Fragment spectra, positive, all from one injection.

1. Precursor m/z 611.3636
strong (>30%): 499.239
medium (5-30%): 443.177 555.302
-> Mass differences fit C4H8 to 555.302. Fragment formulas: 499.239 C32H36O3P+, 443.177 C28H28O3P+. Best ion formula, uncertain: C40H52O3P+. Likely class: Benzene and substituted derivatives. (p = 0.66). Observed at 49.8 min.
Candidates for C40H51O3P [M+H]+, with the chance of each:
  CC(C)(C)c1ccc(OP(Oc2ccc(-c3ccccc3)cc2)Oc2ccc(C(C)(C)C)cc2C(C)(C)C)c(C(C)(C)C)c1 (in silico) (10%)
  none of these (90%)

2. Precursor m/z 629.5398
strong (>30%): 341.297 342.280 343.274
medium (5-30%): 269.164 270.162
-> Best ion formula, uncertain: C41H71O4+. The selected precursor is its M+2 isotope peak. Observed at 49.9 min.

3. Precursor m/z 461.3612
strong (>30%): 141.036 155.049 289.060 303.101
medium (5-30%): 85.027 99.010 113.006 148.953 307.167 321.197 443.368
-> Ion formula C29H49O4+; adduct and structure open. This scan alone may not settle the call. Some main peaks are unassigned, so the spectrum may be mixed. Observed at 50.0 min.

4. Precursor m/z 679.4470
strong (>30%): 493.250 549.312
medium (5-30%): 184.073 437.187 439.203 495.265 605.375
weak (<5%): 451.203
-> Ranked ion formulas (unconfirmed): C42H64O5P+ (score 0.49, explains 98%); C32H63N4O11+ (score 0.12, explains 100%). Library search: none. Observed at 50.1 min.

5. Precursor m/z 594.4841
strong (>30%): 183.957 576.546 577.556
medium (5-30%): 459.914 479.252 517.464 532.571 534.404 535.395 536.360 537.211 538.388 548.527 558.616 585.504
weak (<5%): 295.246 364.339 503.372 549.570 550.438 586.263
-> Ion formula C32H69NO6P+; adduct and structure open. This scan alone may not settle the call. Observed at 50.2 min.

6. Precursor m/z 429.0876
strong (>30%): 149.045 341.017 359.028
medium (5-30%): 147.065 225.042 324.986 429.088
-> Likely siloxane background ion. (p = 0.95). Observed at 50.3 min.

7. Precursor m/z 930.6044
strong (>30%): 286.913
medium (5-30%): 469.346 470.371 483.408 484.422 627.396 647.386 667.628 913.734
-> Best ion formula, uncertain: C49H89NO13P+. This scan alone may not settle the call. Some main peaks are unassigned, so the spectrum may be mixed. Observed at 50.3 min.

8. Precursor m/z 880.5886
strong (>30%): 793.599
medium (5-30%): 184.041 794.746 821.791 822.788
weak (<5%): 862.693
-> Best ion formula, uncertain: C45H87NO13P+. Observed at 50.3 min.

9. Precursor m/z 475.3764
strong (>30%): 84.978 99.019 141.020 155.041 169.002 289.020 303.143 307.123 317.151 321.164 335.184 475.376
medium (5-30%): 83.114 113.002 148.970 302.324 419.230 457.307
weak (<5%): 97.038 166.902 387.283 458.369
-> Ion formula C30H51O4+; adduct and structure open. This scan alone may not settle the call. Some main peaks are unassigned, so the spectrum may be mixed. Observed at 50.5 min.

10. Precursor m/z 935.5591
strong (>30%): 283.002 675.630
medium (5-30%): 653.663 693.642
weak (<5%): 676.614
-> Likely the lipid PI 40:5 (C49H85O13P, [M+Na]+). This scan alone may not settle the call. (p = 0.89). Observed at 50.6 min.

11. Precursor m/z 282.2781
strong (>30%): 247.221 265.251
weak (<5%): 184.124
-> Mass differences fit NH3 to 265.251. Ion formula C18H36NO+; adduct and structure open. Observed at 50.6 min.

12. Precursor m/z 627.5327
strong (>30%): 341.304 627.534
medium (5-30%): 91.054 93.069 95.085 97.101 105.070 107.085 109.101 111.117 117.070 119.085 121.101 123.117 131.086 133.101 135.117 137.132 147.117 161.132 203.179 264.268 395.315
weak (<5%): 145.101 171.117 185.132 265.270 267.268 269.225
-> Best ion formula, uncertain: C41H71O4+. Observed at 50.8 min.

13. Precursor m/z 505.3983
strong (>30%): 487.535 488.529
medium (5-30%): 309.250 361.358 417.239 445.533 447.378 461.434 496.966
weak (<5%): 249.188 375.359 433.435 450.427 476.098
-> Likely siloxane background ion. This scan alone may not settle the call. (p = 0.93). Observed at 51.0 min.

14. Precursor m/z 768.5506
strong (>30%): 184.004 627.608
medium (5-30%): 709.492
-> Best ion formula, uncertain: C43H79NO8P+. This scan alone may not settle the call. Observed at 51.1 min.

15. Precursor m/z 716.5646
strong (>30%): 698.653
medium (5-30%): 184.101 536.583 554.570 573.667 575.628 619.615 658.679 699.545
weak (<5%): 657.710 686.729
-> Best ion formula, uncertain: C40H78NO9+. This scan alone may not settle the call. Some main peaks are unassigned, so the spectrum may be mixed. Observed at 51.1 min.

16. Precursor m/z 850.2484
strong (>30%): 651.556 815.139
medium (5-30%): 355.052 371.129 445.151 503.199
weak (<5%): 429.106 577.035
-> Likely siloxane background ion. This scan alone may not settle the call. (p = 0.93). Observed at 51.2 min.

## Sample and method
Organism or sample type: Homo sapiens
Instrument: LTQ Orbitrap Velos
Study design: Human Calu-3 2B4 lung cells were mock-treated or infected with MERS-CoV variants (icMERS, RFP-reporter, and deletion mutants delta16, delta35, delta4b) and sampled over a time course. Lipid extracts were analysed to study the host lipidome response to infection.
Treatment: MERS-CoV delta35 mutant infection
Time: 3 hours
Method: lipidomics, positive mode
Material: Calu-3 2B4 cells
Dataset: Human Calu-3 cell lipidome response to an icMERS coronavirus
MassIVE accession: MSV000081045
